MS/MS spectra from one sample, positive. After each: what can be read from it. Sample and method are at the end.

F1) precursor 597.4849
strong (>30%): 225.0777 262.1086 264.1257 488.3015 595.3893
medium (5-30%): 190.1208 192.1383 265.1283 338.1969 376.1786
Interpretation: Ion formula probably C34H65N2O6+. Another ion of the same compound would help confirm this. Retention 618 s.

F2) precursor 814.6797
strong (>30%): 184.0753 264.2701 616.6049 617.6087 634.6140 796.6683
medium (5-30%): 265.2732 282.2815 618.6196 810.5993
Interpretation: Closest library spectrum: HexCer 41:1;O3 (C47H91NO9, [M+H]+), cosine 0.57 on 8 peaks; too weak to name it. No confident formula. Precursor loses H2O to 796.6683, C6H12O6 to 634.6140. Retention 622 s.

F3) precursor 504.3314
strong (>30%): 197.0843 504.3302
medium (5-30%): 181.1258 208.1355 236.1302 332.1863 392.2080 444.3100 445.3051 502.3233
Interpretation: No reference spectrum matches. No confident formula. Precursor loses C2H4O2 to 444.3100. Retention 520 s.

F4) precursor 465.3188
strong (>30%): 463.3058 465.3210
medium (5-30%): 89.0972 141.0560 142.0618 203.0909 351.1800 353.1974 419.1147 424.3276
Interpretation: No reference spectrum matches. No confident formula. Small ions: 89.0972 C5H13O+. Retention 570 s.

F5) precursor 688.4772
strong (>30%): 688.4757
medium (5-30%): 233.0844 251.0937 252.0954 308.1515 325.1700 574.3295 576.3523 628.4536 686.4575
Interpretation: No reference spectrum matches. No confident formula. Precursor loses C2H4O2 to 628.4536. Retention 610 s.

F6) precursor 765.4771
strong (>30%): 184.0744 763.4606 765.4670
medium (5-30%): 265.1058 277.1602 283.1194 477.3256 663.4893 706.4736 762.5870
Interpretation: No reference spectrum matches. No confident formula. Retention 602 s.

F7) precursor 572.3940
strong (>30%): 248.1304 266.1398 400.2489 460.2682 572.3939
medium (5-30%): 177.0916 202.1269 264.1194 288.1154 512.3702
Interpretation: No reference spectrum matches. No confident formula. Precursor loses C2H4O2 to 512.3702. Retention 592 s.

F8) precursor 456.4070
strong (>30%): 142.1239 [C8H16NO+] 174.1509 283.2653 [C18H35O2+]
medium (5-30%): 55.9637 118.0883 143.0874 276.2046 284.2668 316.2840 [C18H38NO3+] 358.3206
Interpretation: Composition C27H54NO4+; not identified further. A better scan would help confirm this. Retention 615 s.

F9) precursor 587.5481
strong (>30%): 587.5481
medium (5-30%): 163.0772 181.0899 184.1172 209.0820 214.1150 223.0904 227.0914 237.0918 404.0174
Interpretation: Composition C36H72N2NaO2+; not identified further. Another ion of the same compound would help confirm this. Retention 621 s.

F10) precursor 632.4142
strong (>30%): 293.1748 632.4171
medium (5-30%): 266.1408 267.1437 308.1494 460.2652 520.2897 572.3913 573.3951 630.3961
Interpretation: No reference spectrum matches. No confident formula. Precursor loses C2H4O2 to 572.3913. Retention 567 s.

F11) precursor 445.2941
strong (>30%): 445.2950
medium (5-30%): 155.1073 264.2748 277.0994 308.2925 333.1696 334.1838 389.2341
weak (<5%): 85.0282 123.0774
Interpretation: Ion formula probably C25H42NaO5+. Another ion of the same compound would help confirm this. Retention 538 s.

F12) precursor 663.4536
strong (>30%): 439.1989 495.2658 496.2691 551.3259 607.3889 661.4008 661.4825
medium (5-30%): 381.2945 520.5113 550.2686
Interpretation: Tentatively Tris(2,4-di-tert-butylphenyl)phosphate, CC(C)(C)c1ccc(OP(=O)(Oc2ccc(C(C)(C)C)cc2C(C)(C)C)Oc2ccc(C(C)(C)C)cc2C(C)(C)C)c(C(C)(C)C)c1 or a related isomer (C42H63O4P, [M+H]+). Retention 551 s.

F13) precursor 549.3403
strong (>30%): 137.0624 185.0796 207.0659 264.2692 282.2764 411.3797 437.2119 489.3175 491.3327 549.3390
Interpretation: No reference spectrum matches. No confident formula. Precursor loses C2H4O2 to 489.3175. Retention 564 s.

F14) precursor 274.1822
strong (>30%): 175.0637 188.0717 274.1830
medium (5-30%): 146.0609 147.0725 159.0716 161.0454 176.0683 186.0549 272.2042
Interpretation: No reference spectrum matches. Formula candidates: C17H24NO2+ 0.22. Retention 524 s.

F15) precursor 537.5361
strong (>30%): 282.2806 [C18H36NO+]
medium (5-30%): 264.2703 [C18H34N+] 281.2970 [C18H37N2+] 283.2853 299.3073 [C18H39N2O+] 408.3118 497.2792
weak (<5%): 254.2542 265.2739 284.2538
Interpretation: C34H69N2O2+; most likely C34H68N2O2 as [M+H]+. No structure assigned. A better scan would help confirm this. Retention 626 s.
Ranked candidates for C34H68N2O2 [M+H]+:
- N-[2-(hexadecanoylamino)ethyl]hexadecanamide, CCCCCCCCCCCCCCCC(=O)NCCNC(=O)CCCCCCCCCCCCCCC: 24%
- other: 76%

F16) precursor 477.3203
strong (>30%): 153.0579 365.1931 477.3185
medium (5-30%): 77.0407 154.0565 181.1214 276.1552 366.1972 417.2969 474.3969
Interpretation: Ion formula probably C28H45O6+. Retention 578 s.

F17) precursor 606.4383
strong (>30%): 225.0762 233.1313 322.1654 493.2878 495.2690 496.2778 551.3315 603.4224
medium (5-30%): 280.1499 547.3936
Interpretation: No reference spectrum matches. No confident formula. Retention 615 s.

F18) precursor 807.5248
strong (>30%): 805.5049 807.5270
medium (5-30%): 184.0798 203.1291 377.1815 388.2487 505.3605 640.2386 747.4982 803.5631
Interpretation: Ion formula probably C44H81KO8P+. Another ion of the same compound would help confirm this. Retention 635 s.

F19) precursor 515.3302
strong (>30%): 291.0802 [C15H16O4P+] 347.1423 [C19H24O4P+] 403.2055 [C23H32O4P+] 404.2092
medium (5-30%): 197.0378 292.0840 348.1430 459.2660 [C27H40O4P+] 460.2683 515.3249 [precursor]
Interpretation: C31H48O4P+; most likely C31H47O4P as [M+H]+. No structure assigned. Retention 574 s.
Ranked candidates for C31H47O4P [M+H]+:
- CC(=O)CP(=O)(Oc1ccc(C(C)(C)C)cc1C(C)(C)C)Oc1ccc(C(C)(C)C)cc1C(C)(C)C (in silico): 6%
- CC(C)(C)c1cc2c(c(C(C)(C)C)c1)OP(=O)(O)Oc1c(cc(C(C)(C)C)cc1C(C)(C)C)CCC2: 6%
- other: 88%

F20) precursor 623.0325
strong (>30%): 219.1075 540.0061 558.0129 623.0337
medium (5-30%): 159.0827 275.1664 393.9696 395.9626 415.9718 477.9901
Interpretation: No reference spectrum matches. No confident formula. Retention 572 s.

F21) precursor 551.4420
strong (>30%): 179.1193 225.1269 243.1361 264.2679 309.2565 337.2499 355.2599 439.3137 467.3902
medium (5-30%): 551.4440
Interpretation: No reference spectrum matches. Formula candidates: C32H59N2O5+ 0.40. Retention 595 s.

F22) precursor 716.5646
strong (>30%): 264.2692 [C18H34N+] 536.5046 [C34H66NO3+]
medium (5-30%): 252.2709 265.2749 506.4895 [C33H64NO2+] 518.4912 [C34H64NO2+] 520.5145 537.5037 [C38H65O+] 575.5034 [C37H67O4+] 698.5528 [C40H76NO8+]
Interpretation: C40H78NO9+; most likely C40H77NO9 as [M+H]+. No structure assigned. Retention 637 s.

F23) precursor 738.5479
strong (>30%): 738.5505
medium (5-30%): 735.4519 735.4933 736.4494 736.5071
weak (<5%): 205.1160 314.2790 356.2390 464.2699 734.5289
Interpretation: Composition C40H77NNaO9+; not identified further. Another ion of the same compound would help confirm this. Retention 639 s.

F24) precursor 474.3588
strong (>30%): 160.1134 [C11H14N+] 206.1169 [C12H16NO2+] 288.2344 [C19H30NO+] 289.2350 362.2348 [C21H32NO4+] 363.2388
medium (5-30%): 161.1170 222.1130 [C12H16NO3+] 250.1093 [C13H16NO4+] 316.2297 [C20H30NO2+]
Interpretation: Ion formula probably C29H48NO4+. Retention 619 s.

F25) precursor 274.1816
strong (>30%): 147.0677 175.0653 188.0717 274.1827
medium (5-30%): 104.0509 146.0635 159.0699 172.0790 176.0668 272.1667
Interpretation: C17H24NO2+; most likely C17H23NO2 as [M+H]+. No structure assigned. Retention 560 s.

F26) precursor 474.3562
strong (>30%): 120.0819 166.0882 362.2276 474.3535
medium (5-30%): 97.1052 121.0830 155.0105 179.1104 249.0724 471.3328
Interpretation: Ion formula probably C29H48NO4+. A better scan would help confirm this. Retention 593 s.

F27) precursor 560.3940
strong (>30%): 448.2697 [C23H39NNaO6+] 560.3961 [precursor]
medium (5-30%): 177.0903 [C11H13O2+] 179.0713 [C10H11O3+] 181.1229 [C11H17O2+] 197.0807 [C10H13O4+] 236.1302 [C13H18NO3+] 276.1229 336.1464 449.2699
Interpretation: Ion formula probably C31H55NNaO6+. A better scan would help confirm this. Retention 575 s.

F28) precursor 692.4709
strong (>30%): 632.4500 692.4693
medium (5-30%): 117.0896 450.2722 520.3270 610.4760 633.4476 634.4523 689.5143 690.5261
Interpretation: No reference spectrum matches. No confident formula. Precursor loses C2H4O2 to 632.4500. Retention 598 s.

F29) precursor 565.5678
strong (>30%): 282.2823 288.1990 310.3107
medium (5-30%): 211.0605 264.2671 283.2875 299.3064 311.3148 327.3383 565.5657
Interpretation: Ion formula probably C36H73N2O2+. Retention 613 s.

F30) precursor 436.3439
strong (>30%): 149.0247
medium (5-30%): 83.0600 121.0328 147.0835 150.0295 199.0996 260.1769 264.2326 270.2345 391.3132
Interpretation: Ion formula probably C26H46NO4+. Retention 589 s.

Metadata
Study organism: Homo sapiens
Mass spectrometer: maXis
Preparation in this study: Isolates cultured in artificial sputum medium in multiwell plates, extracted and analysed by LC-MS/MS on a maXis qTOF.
Material: culture
Medium: artificial sputum medium
Project: CF Strains ASM Media
Tags: Cystic Fibrosis, isolates, pathogen
